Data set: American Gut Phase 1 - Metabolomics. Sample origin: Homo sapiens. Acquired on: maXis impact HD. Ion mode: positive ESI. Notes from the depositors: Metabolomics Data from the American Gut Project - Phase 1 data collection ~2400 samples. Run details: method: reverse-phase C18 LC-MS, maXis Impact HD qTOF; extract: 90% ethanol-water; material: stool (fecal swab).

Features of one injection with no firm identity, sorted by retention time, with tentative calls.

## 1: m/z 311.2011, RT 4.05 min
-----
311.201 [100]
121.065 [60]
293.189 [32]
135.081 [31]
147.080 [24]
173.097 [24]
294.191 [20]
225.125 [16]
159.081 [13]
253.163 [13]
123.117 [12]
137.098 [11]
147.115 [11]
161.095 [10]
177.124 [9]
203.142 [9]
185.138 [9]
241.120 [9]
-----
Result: Ion formula C21H27O2+; adduct and structure open. A better scan would help confirm this. Confidence 0.97.
Annotated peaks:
m/z 311.201 precursor
m/z 293.189 C21H25O+ loss of H2O
m/z 203.142 C14H19O+
m/z 173.097 C12H13O+
m/z 161.095 C11H13O+
m/z 147.080 C10H11O+
m/z 135.081 C9H11O+
m/z 123.117 C9H15+
m/z 121.065 C8H9O+
Candidates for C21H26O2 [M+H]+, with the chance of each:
17alpha-Ethinylestradiol-3-methylether, C#CC1(O)CCC2C3CCc4cc(OC)ccc4C3CCC21C: 31%
C#CC1(O)CCC2C3CCc4cc(O)cc(C)c4C3CCC21C: 11%
COc1ccc2c(c1)CCC1C2CCC23CCC(=O)C2CCC13: 6%
none of these: 52%

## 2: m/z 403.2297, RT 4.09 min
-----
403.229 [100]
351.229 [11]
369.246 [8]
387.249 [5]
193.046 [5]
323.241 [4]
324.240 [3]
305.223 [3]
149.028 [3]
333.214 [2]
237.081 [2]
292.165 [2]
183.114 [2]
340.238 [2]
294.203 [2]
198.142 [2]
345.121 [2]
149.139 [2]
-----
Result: Ion formula probably C24H35O3S+. A better scan would help confirm this.

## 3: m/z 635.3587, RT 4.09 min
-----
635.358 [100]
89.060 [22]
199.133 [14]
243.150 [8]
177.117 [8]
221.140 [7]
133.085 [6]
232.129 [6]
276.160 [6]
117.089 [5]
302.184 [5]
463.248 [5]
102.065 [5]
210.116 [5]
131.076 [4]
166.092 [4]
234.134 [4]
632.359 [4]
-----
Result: Ion formula probably C29H56NaO13+. Another ion of the same compound would help confirm this.

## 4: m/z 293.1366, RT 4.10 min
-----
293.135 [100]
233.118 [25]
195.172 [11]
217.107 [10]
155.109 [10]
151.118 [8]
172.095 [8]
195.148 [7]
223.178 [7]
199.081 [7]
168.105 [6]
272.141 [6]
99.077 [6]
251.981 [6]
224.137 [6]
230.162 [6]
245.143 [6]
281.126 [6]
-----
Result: Ion formula probably C14H22NaO5+. A better scan would help confirm this.

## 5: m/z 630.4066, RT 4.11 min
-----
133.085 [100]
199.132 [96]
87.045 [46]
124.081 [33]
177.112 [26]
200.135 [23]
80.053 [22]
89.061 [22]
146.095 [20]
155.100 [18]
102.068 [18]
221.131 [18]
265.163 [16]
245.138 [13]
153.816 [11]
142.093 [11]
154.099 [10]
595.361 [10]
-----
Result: Ion C29H60NO13+, likely [M+NH4]+ of C29H56O13; structure open. A better scan would help confirm this. Confidence 0.77.
Annotated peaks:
m/z 265.163 C12H25O6+
m/z 245.138 C12H21O5+
m/z 221.131 C17H17+
m/z 199.132 C11H19O3+
m/z 177.112 C8H17O4+
m/z 87.045 C4H7O2+

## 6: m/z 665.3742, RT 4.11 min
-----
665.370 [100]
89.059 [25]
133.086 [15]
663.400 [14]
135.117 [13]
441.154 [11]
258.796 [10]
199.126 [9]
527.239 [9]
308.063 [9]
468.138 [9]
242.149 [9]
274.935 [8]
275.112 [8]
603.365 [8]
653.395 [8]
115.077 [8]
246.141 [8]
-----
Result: Ion formula probably C32H57O14+.

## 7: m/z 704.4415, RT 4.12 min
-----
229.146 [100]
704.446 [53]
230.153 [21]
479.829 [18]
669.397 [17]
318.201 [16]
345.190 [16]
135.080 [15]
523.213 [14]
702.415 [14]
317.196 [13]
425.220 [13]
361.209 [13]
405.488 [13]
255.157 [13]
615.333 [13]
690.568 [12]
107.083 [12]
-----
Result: Ion formula probably C32H66NO15+. A better scan would help confirm this. Confidence 0.89.
Annotated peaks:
m/z 704.446 precursor
m/z 345.190 C17H29O7+
m/z 317.196 C16H29O6+
m/z 230.153 C15H20NO+
m/z 229.146 C15H19NO+•
m/z 135.080 C9H11O+

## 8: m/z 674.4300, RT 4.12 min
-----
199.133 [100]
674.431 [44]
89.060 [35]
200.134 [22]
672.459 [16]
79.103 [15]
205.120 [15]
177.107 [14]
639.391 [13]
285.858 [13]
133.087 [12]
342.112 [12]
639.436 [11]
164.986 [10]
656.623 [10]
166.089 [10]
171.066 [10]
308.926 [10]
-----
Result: Ion formula probably C31H64NO14+. A better scan would help confirm this. Confidence 0.79.
Annotated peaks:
m/z 674.431 precursor
m/z 639.391 C31H59O13+ loss of H2O + NH3
m/z 199.133 C11H19O3+
m/z 89.060 C4H9O2+

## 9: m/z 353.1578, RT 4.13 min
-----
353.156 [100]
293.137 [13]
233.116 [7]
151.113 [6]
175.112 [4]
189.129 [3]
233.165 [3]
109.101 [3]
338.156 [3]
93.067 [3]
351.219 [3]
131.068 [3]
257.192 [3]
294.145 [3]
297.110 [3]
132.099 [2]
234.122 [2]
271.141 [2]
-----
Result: Ion formula probably C16H26NaO7+. A better scan would help confirm this.

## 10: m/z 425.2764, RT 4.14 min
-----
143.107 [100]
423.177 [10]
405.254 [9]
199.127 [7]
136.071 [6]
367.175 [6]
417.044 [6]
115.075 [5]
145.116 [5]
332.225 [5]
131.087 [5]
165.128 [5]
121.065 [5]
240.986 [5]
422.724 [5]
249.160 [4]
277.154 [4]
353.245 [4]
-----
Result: Ion formula probably C20H41O9+. A better scan would help confirm this. Confidence 0.61.
Annotated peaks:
m/z 143.107 C8H15O2+
m/z 121.065 C8H9O+
m/z 115.075 C6H11O2+

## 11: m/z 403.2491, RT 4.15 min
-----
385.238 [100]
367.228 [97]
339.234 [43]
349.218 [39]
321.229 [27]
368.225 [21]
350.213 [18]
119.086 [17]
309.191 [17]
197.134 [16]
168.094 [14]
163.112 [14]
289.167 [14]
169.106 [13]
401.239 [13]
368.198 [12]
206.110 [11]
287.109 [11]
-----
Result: Ion C24H35O5+, likely [M+H]+ of C24H34O5; structure open.

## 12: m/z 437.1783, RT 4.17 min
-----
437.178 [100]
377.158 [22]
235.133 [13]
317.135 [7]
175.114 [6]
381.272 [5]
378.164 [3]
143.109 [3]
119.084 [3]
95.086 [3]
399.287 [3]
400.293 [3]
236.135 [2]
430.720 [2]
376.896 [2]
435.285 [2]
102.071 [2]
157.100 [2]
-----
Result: Ion formula probably C20H30NaO9+. Confidence 0.82.
Annotated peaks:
m/z 437.178 precursor
m/z 317.135 C16H22NaO5+
m/z 235.133 C14H19O3+
m/z 119.084 C9H11+

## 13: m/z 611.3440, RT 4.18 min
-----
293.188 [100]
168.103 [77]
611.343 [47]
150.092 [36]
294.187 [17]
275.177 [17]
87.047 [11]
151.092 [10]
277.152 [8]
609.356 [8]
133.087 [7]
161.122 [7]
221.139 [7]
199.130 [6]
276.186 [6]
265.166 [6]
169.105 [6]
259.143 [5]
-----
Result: Ion formula probably C33H47N4O7+. A better scan would help confirm this. Confidence 0.73.
Annotated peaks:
m/z 611.343 precursor
m/z 277.152 C15H21N2O3+
m/z 265.166 C13H21N4O2+
m/z 259.143 C15H19N2O2+
m/z 150.092 C9H12NO+

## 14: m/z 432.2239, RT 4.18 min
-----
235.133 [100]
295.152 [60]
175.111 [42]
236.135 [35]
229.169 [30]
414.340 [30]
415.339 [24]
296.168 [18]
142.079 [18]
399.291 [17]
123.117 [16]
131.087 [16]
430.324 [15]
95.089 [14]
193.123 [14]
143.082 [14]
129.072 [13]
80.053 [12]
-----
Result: Ion formula probably C20H34NO9+. A better scan would help confirm this.

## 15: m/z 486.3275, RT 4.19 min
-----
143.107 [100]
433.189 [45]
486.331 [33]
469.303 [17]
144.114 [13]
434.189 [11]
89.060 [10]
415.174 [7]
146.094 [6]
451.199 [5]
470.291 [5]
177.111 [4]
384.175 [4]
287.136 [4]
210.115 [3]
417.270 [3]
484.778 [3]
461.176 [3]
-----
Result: Ion C22H48NO10+, likely [M+NH4]+ of C22H44O10; structure open. A better scan would help confirm this. Confidence 0.93.
Annotated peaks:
m/z 486.331 precursor
m/z 177.111 C8H17O4+
m/z 143.107 C8H15O2+
m/z 89.060 C4H9O2+
Candidates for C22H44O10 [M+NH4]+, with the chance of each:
CCCCCC(=O)OCCOCCOCCOCCOCCOCCOCCOCCO: 41%
none of these: 59%

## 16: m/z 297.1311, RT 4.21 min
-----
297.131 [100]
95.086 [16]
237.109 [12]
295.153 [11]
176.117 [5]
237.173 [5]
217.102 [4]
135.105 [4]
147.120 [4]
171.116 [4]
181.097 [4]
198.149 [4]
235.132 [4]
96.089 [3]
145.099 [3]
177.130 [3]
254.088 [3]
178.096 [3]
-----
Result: Ion formula probably C13H22NaO6+.

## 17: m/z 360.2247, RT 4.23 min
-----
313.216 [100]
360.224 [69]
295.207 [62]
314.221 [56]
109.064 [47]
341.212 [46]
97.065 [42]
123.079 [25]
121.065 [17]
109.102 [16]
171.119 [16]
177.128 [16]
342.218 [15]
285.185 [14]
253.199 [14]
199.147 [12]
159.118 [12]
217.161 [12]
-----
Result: Low-mass fragments fit 109.102 C8H13+. No formula scored well. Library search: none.

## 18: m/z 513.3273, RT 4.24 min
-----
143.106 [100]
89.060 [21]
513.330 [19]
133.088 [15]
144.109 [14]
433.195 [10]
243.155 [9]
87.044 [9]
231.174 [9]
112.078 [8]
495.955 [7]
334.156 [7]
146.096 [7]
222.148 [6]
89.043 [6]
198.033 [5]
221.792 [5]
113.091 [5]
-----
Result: Ion formula probably C24H49O11+. Confidence 0.63.
Annotated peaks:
m/z 513.330 precursor
m/z 231.174 C16H23O+
m/z 143.106 C8H15O2+
m/z 89.060 C4H9O2+
m/z 87.044 C4H7O2+

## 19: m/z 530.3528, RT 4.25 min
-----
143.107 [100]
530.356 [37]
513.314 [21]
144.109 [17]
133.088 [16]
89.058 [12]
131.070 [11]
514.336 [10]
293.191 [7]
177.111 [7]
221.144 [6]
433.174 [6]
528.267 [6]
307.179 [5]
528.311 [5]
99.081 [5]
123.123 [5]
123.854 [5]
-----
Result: Ion formula C24H52NO11+; adduct and structure open. A better scan would help confirm this.

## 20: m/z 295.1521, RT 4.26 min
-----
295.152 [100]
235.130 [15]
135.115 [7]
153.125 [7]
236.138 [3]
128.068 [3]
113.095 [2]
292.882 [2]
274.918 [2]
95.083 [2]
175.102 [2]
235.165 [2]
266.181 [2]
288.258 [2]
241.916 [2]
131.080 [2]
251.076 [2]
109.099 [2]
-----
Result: Ion C14H24NaO5+, likely [M+Na]+ of C14H24O5; structure open. Confidence 0.74.
Annotated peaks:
m/z 295.152 precursor
m/z 235.130 C12H20NaO3+ loss of C2H4O2
m/z 153.125 C8H18NaO+
m/z 113.095 C7H13O+
Candidates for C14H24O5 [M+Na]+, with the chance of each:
CC(=O)OC1CC(C(C)(C)O)C(OC(C)=O)CC1C: 15%
none of these: 85%

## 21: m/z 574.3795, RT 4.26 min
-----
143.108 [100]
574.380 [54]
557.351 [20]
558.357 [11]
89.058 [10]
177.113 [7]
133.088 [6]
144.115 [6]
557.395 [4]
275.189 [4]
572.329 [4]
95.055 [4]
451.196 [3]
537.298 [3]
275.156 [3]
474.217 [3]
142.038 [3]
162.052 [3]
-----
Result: Ion formula C26H56NO12+; adduct and structure open. A better scan would help confirm this.

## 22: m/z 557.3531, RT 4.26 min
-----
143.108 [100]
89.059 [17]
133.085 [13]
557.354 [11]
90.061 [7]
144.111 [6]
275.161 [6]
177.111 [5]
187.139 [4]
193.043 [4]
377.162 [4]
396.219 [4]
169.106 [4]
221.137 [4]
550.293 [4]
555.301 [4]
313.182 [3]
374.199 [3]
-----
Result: Ion formula C26H53O12+; adduct and structure open.

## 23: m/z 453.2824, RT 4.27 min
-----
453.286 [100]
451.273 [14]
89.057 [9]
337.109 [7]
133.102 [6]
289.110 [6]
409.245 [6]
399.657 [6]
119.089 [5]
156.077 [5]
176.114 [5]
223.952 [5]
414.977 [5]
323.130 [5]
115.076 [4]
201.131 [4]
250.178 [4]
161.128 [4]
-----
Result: Low-mass fragments fit 115.076 C6H11O2+. No formula scored well. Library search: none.

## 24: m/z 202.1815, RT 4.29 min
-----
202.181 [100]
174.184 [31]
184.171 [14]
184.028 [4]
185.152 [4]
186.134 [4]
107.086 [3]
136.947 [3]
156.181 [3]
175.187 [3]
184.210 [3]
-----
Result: Ion formula C11H24NO2+; adduct and structure open. A better scan would help confirm this. Confidence 0.94.
Annotated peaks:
m/z 202.181 precursor
m/z 185.152 C11H21O2+ loss of NH3
m/z 174.184 C10H24NO+ loss of CO
m/z 107.086 C8H11+ loss of C3H13NO2
Candidates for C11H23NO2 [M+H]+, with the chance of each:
11-aminoundecanoicacid, NCCCCCCCCCCC(=O)O: 14%
none of these: 86%

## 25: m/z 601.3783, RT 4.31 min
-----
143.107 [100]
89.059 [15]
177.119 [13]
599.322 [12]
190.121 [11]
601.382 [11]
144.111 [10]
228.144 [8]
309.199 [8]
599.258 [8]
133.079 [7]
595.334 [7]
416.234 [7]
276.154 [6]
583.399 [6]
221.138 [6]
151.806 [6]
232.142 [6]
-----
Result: Ion formula probably C28H57O13+. A better scan would help confirm this. Confidence 0.82.
Annotated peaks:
m/z 601.382 precursor
m/z 221.138 C10H21O5+
m/z 143.107 C8H15O2+
m/z 89.059 C4H9O2+
Candidates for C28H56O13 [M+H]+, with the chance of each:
CCC(C)(C)C(=O)OCCOCCOCCOCCOCCOCCOCCOCCOCCOCCOCCO: 7%
CCCCCC(=O)OCCOCCOCCOCCOCCOCCOCCOCCOCCOCCOCCO: 4%
none of these: 89%
